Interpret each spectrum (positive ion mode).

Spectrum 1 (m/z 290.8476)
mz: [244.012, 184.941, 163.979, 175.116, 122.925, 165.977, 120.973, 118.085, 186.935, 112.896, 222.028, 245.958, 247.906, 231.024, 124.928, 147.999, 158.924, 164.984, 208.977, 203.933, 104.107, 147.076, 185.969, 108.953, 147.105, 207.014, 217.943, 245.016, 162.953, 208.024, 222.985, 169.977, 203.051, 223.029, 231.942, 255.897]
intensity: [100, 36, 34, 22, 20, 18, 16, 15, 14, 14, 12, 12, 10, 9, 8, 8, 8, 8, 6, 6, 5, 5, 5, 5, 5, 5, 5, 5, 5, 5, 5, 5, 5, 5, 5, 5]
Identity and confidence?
Formula: undetermined. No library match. RT 0.3 min.

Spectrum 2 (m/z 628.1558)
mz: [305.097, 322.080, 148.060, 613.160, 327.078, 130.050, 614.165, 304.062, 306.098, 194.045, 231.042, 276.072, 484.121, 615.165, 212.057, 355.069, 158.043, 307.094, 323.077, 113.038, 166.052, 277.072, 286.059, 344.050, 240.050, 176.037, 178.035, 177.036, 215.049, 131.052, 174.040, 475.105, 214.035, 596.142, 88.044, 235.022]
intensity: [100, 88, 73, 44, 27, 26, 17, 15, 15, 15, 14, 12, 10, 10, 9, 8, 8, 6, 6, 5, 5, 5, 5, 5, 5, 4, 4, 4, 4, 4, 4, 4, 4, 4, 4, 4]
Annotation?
By mass alone: 130.050 C5H8NO3+, 113.038 C9H5+. Formula: undetermined. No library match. RT 0.6 min.

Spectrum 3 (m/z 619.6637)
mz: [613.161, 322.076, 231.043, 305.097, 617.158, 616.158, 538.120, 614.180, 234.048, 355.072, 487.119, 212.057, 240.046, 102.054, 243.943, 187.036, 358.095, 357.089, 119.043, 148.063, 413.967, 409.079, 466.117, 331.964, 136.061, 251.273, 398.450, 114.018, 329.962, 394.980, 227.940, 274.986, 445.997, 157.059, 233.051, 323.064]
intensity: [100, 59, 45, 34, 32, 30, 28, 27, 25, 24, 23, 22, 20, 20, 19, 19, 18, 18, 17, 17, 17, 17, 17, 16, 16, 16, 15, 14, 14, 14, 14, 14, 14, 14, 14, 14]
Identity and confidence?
By mass alone: 114.018 C4H4NO3+, 102.054 C4H8NO2+. Formula: undetermined. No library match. RT 0.7 min.

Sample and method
Species: Mus musculus
MS platform: maXis
Run details: health: autism spectrum disorder model
Project: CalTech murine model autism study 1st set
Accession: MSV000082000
